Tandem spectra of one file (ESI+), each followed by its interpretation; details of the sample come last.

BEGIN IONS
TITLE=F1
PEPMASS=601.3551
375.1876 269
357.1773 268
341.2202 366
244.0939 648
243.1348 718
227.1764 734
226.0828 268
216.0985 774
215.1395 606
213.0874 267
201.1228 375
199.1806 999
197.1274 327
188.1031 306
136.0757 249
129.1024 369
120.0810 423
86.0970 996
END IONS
Tentative composition C27H49N6O9+. (p = 0.59). RT = 235 s.
Peak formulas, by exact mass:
- 86.0970 C5H12N+
- 120.0810 C8H10N+
- 129.1024 C6H13N2O+
- 136.0757 C8H10NO+
- 188.1031 C7H14N3O3+
- 197.1274 C8H15N5O+•
- 199.1806 C11H23N2O+
- 213.0874 C9H13N2O4+
- 215.1395 C10H19N2O3+
- 216.0985 C8H14N3O4+
- 226.0828 C9H12N3O4+
- 227.1764 C12H23N2O2+
- 244.0939 C9H14N3O5+
- 357.1773 C15H25N4O6+
- 375.1876 C15H27N4O7+
Candidates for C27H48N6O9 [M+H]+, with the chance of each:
- CCC(CC)NC(=O)NC(C(=O)NC(CC(=O)NC)C(=O)NC(CC(=O)O)C(=O)NC(CC(C)C)C(=O)O)C(C)(C)C: 0.14
- CCC(C)C(NC(=O)C(NC(=O)C(CC(C)C)NC(=O)C(CC(N)=O)NC(=O)C(N)CCC(=O)O)C(C)CC)C(=O)O: 0.03
- something else: 0.83

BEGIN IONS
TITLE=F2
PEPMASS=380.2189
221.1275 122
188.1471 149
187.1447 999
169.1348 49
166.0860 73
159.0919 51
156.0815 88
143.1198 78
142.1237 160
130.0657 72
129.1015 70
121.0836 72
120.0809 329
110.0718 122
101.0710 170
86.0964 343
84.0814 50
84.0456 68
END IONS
Tentatively Thr-Ile-Phe, CCC(C)C(NC(=O)C(N)C(C)O)C(=O)NC(Cc1ccccc1)C(=O)O or a related isomer (C19H29N3O5, [M+H]+). (p = 0.52). RT = 234 s.
Peak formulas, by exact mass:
- 84.0814 C5H10N+
- 86.0964 C5H12N+
- 101.0710 C4H9N2O+
- 110.0718 C5H8N3+
- 120.0809 C8H10N+
- 130.0657 C9H8N+
- 142.1237 C8H16NO+
- 156.0815 C11H10N+
- 159.0919 C10H11N2+
- 166.0860 C9H12NO2+
- 169.1348 C9H17N2O+
- 187.1447 C9H19N2O2+
Candidates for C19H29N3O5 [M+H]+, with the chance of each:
- Thr-Ile-Phe, CCC(C)C(NC(=O)C(N)C(C)O)C(=O)NC(Cc1ccccc1)C(=O)O: 0.08
- Ile-Thr-Phe, CCC(C)C(N)C(=O)NC(C(=O)NC(Cc1ccccc1)C(=O)O)C(C)O: 0.05
- Leu-Thr-Phe, CC(C)CC(N)C(=O)NC(C(=O)NC(Cc1ccccc1)C(=O)O)C(C)O: 0.04
- Thr-Leu-Phe, CC(C)CC(NC(=O)C(N)C(C)O)C(=O)NC(Cc1ccccc1)C(=O)O: 0.04
- something else: 0.79

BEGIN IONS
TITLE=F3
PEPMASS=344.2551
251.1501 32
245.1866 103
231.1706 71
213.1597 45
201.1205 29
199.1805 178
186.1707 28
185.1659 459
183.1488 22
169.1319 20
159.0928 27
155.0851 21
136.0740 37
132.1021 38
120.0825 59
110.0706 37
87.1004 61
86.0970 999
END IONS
Tentatively Val-Leu-Ile, CCC(C)C(NC(=O)C(CC(C)C)NC(=O)C(N)C(C)C)C(=O)O or a related isomer (C17H33N3O4, [M+H]+). Likely class: Polypeptides. (p = 0.51). RT = 236 s.
Peak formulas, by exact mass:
- 86.0970 C5H12N+
- 185.1659 C10H21N2O+
- 199.1805 C11H23N2O+
- 213.1597 C11H21N2O2+
- 231.1706 C11H23N2O3+
- 245.1866 C12H25N2O3+ (C5H9NO lost)

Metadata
Organism: Kyphosus
Mass spectrometer: maXis
Run details: extract: 50% MeOH/H2O; gut section: hindgut 2; method: polar C18, ESI positive, DDA, maXis HD; material: gut digesta
Dataset: Fishgut Samples from Kona June 2019
